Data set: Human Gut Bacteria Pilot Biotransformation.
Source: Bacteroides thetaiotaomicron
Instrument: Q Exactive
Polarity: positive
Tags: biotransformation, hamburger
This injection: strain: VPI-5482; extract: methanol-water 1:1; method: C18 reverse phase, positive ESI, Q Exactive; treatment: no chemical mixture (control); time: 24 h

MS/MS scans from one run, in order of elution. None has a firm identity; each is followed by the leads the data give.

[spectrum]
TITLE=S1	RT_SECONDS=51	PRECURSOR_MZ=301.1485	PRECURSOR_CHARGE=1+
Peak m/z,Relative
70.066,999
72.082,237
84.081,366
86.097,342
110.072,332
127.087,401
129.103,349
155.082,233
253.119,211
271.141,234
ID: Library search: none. No confident formula. Fragments with one fitting formula: 129.103 C6H13N2O+, 127.087 C6H11N2O+, 110.072 C5H8N3+, 86.097 C5H12N+, 84.081 C5H10N+, 72.082 C4H10N+.

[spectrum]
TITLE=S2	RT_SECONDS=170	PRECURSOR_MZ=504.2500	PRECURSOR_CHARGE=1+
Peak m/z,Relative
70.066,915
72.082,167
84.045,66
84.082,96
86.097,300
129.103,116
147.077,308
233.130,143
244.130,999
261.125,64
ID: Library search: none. No confident formula. Fragments with one fitting formula: 147.077 C5H11N2O3+, 129.103 C6H13N2O+, 86.097 C5H12N+, 84.082 C5H10N+, 84.045 C4H6NO+, 72.082 C4H10N+.

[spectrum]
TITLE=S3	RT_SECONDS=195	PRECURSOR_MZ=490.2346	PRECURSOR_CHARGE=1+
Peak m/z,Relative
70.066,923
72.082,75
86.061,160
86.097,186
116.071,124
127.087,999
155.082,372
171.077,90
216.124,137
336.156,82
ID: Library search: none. No confident formula. Fragments with one fitting formula: 171.077 C7H11N2O3+, 155.082 C7H11N2O2+, 127.087 C6H11N2O+, 116.071 C5H10NO2+, 86.097 C5H12N+, 86.061 C4H8NO+.

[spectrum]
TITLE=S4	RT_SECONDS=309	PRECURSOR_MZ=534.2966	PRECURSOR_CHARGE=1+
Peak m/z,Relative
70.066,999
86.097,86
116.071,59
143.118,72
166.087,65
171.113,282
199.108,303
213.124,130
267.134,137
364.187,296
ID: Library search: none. No confident formula. Fragments with one fitting formula: 171.113 C8H15N2O2+, 166.087 C9H12NO2+, 143.118 C7H15N2O+, 116.071 C5H10NO2+, 86.097 C5H12N+.

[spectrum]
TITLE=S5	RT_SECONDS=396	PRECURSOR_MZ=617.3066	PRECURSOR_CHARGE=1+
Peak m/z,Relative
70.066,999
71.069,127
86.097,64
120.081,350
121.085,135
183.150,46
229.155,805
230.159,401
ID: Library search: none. No confident formula. Fragments with one fitting formula: 120.081 C8H10N+, 86.097 C5H12N+.

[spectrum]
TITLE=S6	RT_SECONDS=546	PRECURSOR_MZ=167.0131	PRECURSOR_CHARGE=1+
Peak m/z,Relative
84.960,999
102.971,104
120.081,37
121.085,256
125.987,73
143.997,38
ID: Likely inorganic or metal-containing ion. This scan alone may not settle the call.
